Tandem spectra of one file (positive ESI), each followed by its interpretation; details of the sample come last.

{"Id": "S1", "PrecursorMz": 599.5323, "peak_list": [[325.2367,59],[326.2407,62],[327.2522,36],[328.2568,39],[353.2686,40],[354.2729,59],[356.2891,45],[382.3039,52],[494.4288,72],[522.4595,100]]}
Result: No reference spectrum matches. No formula scored well. Retention time: 7.3 min.

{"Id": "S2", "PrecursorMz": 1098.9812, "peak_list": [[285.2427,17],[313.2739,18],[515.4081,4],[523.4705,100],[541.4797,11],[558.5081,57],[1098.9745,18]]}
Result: Ion formula C66H132NO10+; adduct and structure open. This ion alone may not settle the call. Some main peaks are unassigned, so the spectrum may be mixed. Retention time: 7.3 min.

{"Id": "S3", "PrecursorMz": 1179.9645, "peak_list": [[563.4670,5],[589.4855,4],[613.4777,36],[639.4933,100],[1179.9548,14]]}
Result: Ion formula C72H132NaO10+; adduct and structure open. This ion alone may not settle the call. Some main peaks are unassigned, so the spectrum may be mixed. Retention time: 7.3 min.

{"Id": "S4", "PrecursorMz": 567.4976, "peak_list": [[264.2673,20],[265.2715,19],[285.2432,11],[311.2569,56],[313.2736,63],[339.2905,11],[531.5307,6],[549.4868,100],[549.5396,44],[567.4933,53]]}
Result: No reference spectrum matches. Candidate ion formulas, none certain: C35H67O5+ (score 0.94, explains 56%). Top candidate: [M+H]+ of C35H66O5. Under C35H67O5+: fragments: 549.4868 C35H65O4+, 339.2905 C21H39O3+, 313.2736 C19H37O3+, 311.2569 C19H35O3+, 285.2432 C17H33O3+. Mass differences fit H2O to 549.4868. Retention time: 7.3 min.

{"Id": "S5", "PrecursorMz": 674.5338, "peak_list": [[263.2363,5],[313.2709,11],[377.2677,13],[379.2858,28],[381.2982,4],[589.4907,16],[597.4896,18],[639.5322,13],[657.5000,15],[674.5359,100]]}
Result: Best ion formula, uncertain: C41H72NO6+. Retention time: 7.3 min.
Peaks:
263.2363: C18H31O+
377.2677: C23H37O4+
379.2858: C23H39O4+
381.2982: C23H41O4+
597.4896: C39H65O4+
674.5359: C41H72NO6+ precursor

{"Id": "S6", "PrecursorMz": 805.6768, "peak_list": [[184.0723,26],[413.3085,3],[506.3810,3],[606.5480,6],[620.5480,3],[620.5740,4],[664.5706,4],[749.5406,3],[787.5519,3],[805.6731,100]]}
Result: A weak lead: PC O-37:1, C45H90NO7P, [M+NH4]+. Estimated probability 0.63. Retention time: 7.3 min.
Peaks:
184.0723: C5H15NO4P+
620.5740: C36H79NO4P+
805.6731: C45H94N2O7P+ precursor

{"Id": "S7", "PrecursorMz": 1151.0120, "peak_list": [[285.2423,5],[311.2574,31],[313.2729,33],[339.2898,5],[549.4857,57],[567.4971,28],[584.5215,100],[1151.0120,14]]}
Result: Ion formula C70H136NO10+; adduct and structure open. This ion alone may not settle the call. Some main peaks are unassigned, so the spectrum may be mixed. Retention time: 7.3 min.

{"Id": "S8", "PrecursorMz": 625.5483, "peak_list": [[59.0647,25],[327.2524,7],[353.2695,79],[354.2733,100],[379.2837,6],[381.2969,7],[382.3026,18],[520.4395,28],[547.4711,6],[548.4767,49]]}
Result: Best ion formula, uncertain: C37H73N2O5+. This ion alone may not settle the call. Retention time: 7.4 min.

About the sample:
Source: Homo sapiens
Run details: method: positive ion mode; time: 7 days; dose: 1 uM; material: white adipose tissue
Study: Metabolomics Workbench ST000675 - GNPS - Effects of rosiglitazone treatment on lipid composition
